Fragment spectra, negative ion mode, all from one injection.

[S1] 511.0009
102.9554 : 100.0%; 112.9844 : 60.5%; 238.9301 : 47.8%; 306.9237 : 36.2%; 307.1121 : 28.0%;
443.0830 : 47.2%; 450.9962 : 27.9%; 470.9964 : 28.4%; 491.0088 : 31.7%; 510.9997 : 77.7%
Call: Likely inorganic or metal-containing ion. This scan alone may not settle the call. Estimated probability 0.78. The spectrum may be mixed. Eluted at 409 s. Collision energy 40.

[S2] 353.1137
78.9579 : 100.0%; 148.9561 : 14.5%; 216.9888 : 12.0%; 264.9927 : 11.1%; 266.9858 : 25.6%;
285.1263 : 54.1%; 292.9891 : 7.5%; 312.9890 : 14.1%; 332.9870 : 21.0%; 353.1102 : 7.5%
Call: Best ion formula, uncertain: C15H23NaO6P-. This ion alone may not settle the call. The spectrum may be mixed. Eluted at 409 s. Collision energy 40.

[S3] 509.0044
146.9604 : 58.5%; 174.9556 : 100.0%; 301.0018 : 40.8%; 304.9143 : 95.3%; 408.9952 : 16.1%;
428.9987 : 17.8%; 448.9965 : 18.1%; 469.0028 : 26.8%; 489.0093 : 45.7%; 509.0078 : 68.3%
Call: Likely inorganic or metal-containing ion. Estimated probability 0.80. The spectrum may be mixed. Eluted at 410 s. Collision energy 40.

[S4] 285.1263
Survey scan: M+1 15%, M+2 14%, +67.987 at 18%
78.9578 : 100.0% O3P-; 244.9818 : 2.2%; 264.9872 : 2.8%; 285.1261 : 31.9% precursor
Call: C14H22O4P-; most likely C14H23O4P as [M-H]-. No structure assigned. Likely class: Organic phosphoric acids and derivatives. Estimated probability 0.77. Eluted at 410 s. Collision energy 40.
Ranked candidates for C14H23O4P [M-H]-: 9% (4-octylphenyl) dihydrogen phosphate, CCCCCCCCc1ccc(OP(=O)(O)O)cc1; 7% (2,4-ditert-butylphenyl) dihydrogen phosphate, CC(C)(C)c1ccc(OP(=O)(O)O)c(C(C)(C)C)c1; 84% none of these

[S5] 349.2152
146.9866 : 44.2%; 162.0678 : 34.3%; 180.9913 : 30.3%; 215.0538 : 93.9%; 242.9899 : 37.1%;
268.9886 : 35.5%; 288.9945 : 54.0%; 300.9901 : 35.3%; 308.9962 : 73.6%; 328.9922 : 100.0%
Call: Best ion formula, uncertain: C18H34ClO4-. This ion alone may not settle the call. Much of the strong signal is not assigned to this ion. The spectrum may be mixed. Eluted at 410 s. Collision energy 40.

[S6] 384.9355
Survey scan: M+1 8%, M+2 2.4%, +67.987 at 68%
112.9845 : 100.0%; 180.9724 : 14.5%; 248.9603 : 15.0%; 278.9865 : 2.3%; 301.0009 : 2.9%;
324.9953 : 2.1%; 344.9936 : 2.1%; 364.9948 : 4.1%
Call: Likely salt cluster ion: C6O6F9Na2-. Estimated probability 0.96. Eluted at 410 s. Collision energy 40.

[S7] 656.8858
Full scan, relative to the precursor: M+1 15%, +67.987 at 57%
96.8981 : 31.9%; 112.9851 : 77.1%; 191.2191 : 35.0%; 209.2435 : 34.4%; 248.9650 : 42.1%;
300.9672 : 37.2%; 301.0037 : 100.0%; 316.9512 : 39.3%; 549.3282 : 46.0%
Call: Likely inorganic or metal-containing ion. Estimated probability 0.80. Eluted at 410 s. Collision energy 40.

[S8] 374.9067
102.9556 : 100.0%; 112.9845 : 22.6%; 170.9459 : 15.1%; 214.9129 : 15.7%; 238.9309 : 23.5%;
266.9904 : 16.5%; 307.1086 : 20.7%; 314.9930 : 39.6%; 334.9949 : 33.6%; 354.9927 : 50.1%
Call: Likely salt cluster ion: C5H5O10ClNa5-. Estimated probability 0.78. The spectrum may be mixed. Eluted at 411 s. Collision energy 40.

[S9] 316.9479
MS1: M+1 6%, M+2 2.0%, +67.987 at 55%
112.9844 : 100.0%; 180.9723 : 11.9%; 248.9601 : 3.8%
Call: Likely salt cluster ion: C5HO6F6Na2-. Estimated probability 0.95. Eluted at 411 s. Collision energy 40.

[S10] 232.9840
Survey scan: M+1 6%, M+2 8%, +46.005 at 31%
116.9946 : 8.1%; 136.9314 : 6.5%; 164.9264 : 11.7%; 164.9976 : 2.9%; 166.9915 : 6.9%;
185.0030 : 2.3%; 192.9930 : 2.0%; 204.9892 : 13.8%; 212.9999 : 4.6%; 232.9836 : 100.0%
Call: Best ion formula, uncertain: C7F7O-. Eluted at 411 s. Collision energy 40.

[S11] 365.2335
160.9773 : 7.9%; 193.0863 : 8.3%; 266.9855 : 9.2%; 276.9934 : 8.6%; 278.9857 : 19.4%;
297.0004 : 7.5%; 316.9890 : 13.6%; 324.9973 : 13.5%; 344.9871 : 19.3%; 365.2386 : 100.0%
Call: No confident match or formula. The spectrum may be mixed. Eluted at 411 s. Collision energy 40.

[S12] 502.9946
57.0337 : 69.3% C3H5O-; 99.0446 : 43.7% C5H7O2-; 301.0046 : 100.0%; 362.9991 : 38.0%; 374.9893 : 42.4%;
402.9922 : 41.0%; 423.0025 : 44.0%; 442.9910 : 70.7%; 463.0116 : 94.2%; 483.0011 : 74.6%
Call: Best ion formula, uncertain: C15H11F7N2NaO4S2-. This ion alone may not settle the call. Estimated probability 0.54. The spectrum may be mixed. Eluted at 411 s. Collision energy 40.

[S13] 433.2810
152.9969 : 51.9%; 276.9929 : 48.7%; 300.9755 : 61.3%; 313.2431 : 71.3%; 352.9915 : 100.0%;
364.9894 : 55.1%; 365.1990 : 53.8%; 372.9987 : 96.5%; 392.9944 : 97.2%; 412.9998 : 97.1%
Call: Ion formula C22H41O8-; adduct and structure open. This ion alone may not settle the call. Much of the strong signal is not assigned to this ion. The spectrum may be mixed. Eluted at 412 s. Collision energy 40.

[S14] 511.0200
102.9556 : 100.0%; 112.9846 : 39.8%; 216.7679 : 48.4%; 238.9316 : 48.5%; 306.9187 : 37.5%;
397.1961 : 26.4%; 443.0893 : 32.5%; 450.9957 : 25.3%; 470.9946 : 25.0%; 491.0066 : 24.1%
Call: Likely inorganic or metal-containing ion. This scan alone may not settle the call. Estimated probability 0.78. The spectrum may be mixed. Eluted at 412 s. Collision energy 40.

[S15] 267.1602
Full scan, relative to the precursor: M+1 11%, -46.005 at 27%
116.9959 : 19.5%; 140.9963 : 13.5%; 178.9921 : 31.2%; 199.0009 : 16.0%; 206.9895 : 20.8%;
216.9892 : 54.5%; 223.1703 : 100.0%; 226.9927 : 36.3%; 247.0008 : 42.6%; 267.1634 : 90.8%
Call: Best ion formula, uncertain: C15H23O4-. Eluted at 412 s. Collision energy 40.

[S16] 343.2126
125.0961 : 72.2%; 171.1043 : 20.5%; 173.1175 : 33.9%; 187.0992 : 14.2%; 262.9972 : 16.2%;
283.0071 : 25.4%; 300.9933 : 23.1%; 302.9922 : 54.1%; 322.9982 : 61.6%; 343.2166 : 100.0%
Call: Unassigned. The spectrum may be mixed. Eluted at 412 s. Collision energy 40.

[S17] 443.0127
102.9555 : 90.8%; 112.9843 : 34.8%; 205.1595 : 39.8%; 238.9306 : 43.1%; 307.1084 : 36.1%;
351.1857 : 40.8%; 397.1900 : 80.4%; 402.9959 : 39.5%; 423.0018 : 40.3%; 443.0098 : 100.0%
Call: Likely inorganic or metal-containing ion. This scan alone may not settle the call. Estimated probability 0.78. The spectrum may be mixed. Eluted at 413 s. Collision energy 40.

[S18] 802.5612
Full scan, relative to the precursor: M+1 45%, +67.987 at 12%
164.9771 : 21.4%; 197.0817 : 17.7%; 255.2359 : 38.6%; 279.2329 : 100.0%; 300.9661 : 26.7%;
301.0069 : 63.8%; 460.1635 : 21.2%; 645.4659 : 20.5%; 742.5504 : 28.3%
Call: Ion formula C43H81NO10P-; adduct and structure open. This scan alone may not settle the call. Eluted at 414 s. Collision energy 40.

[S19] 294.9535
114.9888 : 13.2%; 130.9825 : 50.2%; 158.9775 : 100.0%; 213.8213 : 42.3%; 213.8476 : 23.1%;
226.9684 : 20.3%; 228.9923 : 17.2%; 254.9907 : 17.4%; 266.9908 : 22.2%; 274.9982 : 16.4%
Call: Likely inorganic or metal-containing ion. This scan alone may not settle the call. Estimated probability 0.78. The spectrum may be mixed. Eluted at 415 s. Collision energy 40.

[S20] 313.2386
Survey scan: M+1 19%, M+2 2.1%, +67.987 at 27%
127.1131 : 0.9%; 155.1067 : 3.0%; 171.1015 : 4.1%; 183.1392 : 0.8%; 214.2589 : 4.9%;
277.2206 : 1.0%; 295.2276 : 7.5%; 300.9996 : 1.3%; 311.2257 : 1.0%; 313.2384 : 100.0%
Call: Unassigned. Eluted at 417 s. Collision energy 40.

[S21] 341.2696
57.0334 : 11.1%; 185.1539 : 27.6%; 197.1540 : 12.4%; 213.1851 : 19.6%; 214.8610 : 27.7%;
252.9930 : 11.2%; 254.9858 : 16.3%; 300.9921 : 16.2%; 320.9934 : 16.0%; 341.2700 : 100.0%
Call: No annotation. The spectrum may be mixed. Eluted at 418 s. Collision energy 40.

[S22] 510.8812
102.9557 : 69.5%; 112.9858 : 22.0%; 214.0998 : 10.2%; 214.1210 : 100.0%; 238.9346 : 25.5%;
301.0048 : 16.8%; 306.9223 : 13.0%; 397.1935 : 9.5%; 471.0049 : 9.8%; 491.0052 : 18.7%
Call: Likely inorganic or metal-containing ion. This scan alone may not settle the call. Estimated probability 0.78. The spectrum may be mixed. Eluted at 418 s. Collision energy 40.

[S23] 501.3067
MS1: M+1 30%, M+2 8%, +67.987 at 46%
57.0334 : 100.0% C3H5O-; 59.0129 : 19.4% C2H3O2-; 99.0440 : 89.1% C5H7O2-; 101.0233 : 35.4% C4H5O3-; 215.1576 : 43.0%;
215.1842 : 24.6%; 441.0011 : 17.3%; 461.0020 : 17.4%; 481.0057 : 18.9%; 501.3080 : 36.0% precursor
Call: C26H45O9-; most likely C26H46O9 as [M-H]-. No structure assigned. Estimated probability 0.74. Eluted at 418 s. Collision energy 40.

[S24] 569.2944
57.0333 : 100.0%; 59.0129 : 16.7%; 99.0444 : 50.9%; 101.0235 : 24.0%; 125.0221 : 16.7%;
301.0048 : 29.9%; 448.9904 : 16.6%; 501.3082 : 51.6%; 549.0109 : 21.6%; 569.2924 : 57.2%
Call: Best ion formula, uncertain: C27H46NaO11-. This ion alone may not settle the call. The spectrum may be mixed. Eluted at 418 s. Collision energy 40.

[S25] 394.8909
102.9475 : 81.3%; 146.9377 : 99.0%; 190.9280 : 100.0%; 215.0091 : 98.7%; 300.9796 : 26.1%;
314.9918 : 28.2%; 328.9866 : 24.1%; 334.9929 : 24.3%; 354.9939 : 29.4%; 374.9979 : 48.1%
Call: Likely inorganic or metal-containing ion. This scan alone may not settle the call. Estimated probability 0.78. The spectrum may be mixed. Eluted at 419 s. Collision energy 40.

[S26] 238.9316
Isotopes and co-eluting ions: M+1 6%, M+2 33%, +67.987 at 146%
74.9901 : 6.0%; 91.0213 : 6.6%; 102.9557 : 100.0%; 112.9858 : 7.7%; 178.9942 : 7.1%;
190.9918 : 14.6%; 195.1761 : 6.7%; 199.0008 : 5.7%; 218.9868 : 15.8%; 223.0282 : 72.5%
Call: Likely salt cluster ion: C3H3O6ClNa3-. Estimated probability 0.93. Eluted at 419 s. Collision energy 40.

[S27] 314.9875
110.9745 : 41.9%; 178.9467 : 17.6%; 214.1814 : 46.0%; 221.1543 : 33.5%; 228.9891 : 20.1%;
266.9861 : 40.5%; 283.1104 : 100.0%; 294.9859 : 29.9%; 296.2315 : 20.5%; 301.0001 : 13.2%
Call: Best ion formula, uncertain: C9H3F7NaO3-. This ion alone may not settle the call. The spectrum may be mixed. Eluted at 419 s. Collision energy 40.

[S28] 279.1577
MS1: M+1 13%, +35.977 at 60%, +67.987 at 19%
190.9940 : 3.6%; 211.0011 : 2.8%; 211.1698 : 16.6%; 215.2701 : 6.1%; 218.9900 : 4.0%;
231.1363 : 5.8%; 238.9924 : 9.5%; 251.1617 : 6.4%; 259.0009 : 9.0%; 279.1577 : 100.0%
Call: Best ion formula, uncertain: C16H23O4-. Eluted at 420 s. Collision energy 40.

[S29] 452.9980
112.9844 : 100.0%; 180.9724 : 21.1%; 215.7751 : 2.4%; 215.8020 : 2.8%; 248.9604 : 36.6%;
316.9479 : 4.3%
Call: Likely inorganic or metal-containing ion. Estimated probability 0.80. The spectrum may be mixed. Eluted at 420 s. Collision energy 40.

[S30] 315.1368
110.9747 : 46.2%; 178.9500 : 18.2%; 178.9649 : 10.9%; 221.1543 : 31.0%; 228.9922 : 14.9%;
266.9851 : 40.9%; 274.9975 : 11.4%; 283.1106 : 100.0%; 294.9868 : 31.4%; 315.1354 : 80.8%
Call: Best ion formula, uncertain: C16H24ClO4-. This ion alone may not settle the call. The spectrum may be mixed. Eluted at 420 s. Collision energy 40.

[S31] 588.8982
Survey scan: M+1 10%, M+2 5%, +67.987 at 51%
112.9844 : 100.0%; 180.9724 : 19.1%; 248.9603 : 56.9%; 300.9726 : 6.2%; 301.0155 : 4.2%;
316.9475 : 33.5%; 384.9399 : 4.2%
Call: Likely inorganic or metal-containing ion. Estimated probability 0.80. Eluted at 420 s. Collision energy 40.

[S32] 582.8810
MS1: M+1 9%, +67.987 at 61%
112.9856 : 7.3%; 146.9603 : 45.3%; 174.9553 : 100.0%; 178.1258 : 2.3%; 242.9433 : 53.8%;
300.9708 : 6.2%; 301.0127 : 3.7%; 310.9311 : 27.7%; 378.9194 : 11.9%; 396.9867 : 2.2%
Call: Likely inorganic or metal-containing ion. Estimated probability 0.80. Eluted at 422 s. Collision energy 40.

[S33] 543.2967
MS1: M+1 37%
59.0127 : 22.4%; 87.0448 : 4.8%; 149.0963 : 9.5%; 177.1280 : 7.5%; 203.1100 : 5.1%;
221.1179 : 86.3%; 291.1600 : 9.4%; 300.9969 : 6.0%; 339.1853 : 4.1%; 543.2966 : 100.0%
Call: No annotation. Eluted at 422 s. Collision energy 40.

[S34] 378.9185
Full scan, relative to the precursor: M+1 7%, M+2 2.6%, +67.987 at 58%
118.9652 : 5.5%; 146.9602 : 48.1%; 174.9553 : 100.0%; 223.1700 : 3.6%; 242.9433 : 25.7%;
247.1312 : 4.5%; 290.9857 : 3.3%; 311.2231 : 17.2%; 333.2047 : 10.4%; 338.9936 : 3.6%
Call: Likely inorganic or metal-containing ion. Estimated probability 0.80. Eluted at 422 s. Collision energy 40.

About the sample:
Sample origin: Triticum aestivum
Instrument: Thermo Q Exactive HF-X Orbitrap
Extract: 80% methanol
Strain: Zhengmai 7698
Material: grain
Method: negative polarity, C18
This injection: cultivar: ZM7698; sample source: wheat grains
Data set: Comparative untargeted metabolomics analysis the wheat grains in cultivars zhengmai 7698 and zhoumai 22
